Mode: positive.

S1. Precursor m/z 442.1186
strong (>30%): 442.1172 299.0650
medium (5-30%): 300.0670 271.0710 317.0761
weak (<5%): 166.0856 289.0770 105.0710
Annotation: Likely Dolutegravir, CC1CCOC2Cn3cc(C(=O)NCc4ccc(F)cc4F)c(=O)c(O)c3C(=O)N12 (C20H19F2N3O5, [M+Na]+). Confidence 0.87. Retention time: 4.7 min.
Chance of each structure for C20H19F2N3O5 [M+Na]+: Dolutegravir, CC1CCOC2Cn3cc(C(=O)NCc4ccc(F)cc4F)c(=O)c(O)c3C(=O)N12: 87%; something else: 13%

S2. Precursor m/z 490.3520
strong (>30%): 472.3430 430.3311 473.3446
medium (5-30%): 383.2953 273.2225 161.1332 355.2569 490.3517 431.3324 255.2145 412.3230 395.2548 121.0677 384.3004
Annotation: Ion C29H48NO5+, likely [M+H]+ of C29H47NO5; structure open. A better scan would help confirm this. Confidence 0.87. Retention time: 4.7 min.
Chance of each structure for C29H47NO5 [M+H]+: CC(=O)OC1CC(CO)CNC12OC1CC3C4CCC5CC(O)CCC5(C)C4CCC3(C)C1C2C (in silico): 14%; something else: 86%
Annotated peaks: 490.3517 precursor; 472.3430 C29H46NO4+; 430.3311 C27H44NO3+; 412.3230 C27H42NO2+; 383.2953 C26H39O2+; 273.2225 C19H29O+; 255.2145 C19H27+; 161.1332 C12H17+

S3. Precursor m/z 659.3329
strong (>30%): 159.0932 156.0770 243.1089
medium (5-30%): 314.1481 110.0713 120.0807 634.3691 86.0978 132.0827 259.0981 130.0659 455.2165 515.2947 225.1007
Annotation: Small ions: 132.0827 C9H10N+, 86.0978 C5H12N+. Retention time: 4.8 min.

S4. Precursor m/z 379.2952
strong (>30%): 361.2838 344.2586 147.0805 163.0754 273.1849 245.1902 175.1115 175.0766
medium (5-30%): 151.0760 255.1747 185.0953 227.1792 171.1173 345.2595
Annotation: Ion C22H39N2O3+, likely [M+H]+ of C22H38N2O3; structure open. Confidence 0.77. Retention time: 4.8 min.
Annotated peaks: 344.2586 C22H34NO2+; 245.1902 C17H25O+; 227.1792 C12H23N2O2+; 175.1115 C12H15O+; 175.0766 C11H11O2+; 171.1173 C13H15+; 163.0754 C10H11O2+; 151.0760 C9H11O2+; 147.0805 C10H11O+

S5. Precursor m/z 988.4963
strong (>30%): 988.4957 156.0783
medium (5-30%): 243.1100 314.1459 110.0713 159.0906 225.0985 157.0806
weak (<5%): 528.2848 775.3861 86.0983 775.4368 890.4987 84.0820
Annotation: Small ions: 86.0983 C5H12N+, 84.0820 C5H10N+. Retention time: 4.8 min.

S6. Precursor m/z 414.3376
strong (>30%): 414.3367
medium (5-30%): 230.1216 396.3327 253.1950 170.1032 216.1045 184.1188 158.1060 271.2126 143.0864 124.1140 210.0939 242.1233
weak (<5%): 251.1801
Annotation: Ion C27H44NO2+, likely [M+H]+ of C27H43NO2; structure open. Retention time: 4.9 min.

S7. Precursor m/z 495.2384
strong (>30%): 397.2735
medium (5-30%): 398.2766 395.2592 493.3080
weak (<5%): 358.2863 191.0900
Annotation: Likely Ursodeoxycholic acid 3-sulfate, CC(CCC(=O)O)C1CCC2C3C(O)CC4CC(OS(=O)(=O)O)CCC4(C)C3CCC12C or a close isomer (C24H40O7S, [M+Na]+). Confidence 0.77. Retention time: 5.0 min.
Chance of each structure for C24H40O7S [M+Na]+: CC(CCC(=O)O)C1CCC2C3CCC4CC(OS(=O)(=O)O)CCC4(C)C3CC(O)C12C: 10%; deoxycholic acid 12-sulfate, CC(CCC(=O)O)C1CCC2C3CCC4CC(O)CCC4(C)C3CC(OS(=O)(=O)O)C12C: 5%; Ursodeoxycholic acid 3-sulfate, CC(CCC(=O)O)C1CCC2C3C(O)CC4CC(OS(=O)(=O)O)CCC4(C)C3CCC12C: 4%; something else: 81%
Annotated peaks: 397.2735 C24H38NaO3+

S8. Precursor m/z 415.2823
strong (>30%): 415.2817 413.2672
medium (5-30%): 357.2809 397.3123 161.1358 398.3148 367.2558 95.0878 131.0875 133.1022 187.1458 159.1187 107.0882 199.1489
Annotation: Ion formula C24H40NaO4+; adduct and structure open. A better scan would help confirm this. Retention time: 6.0 min.

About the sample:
Sample origin: Homo sapiens
Instrument: maXis
Preparation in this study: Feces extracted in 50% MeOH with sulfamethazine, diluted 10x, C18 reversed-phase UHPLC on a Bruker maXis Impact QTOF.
Treatment: with buffer
Method: C18 RP-UHPLC, Bruker maXis Impact
Clinical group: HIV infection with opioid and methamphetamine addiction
Material: feces
Extract: 50% methanol
Data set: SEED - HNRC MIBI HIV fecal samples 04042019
Keywords: CMI, SEED, HIV, fecal, Human
Repository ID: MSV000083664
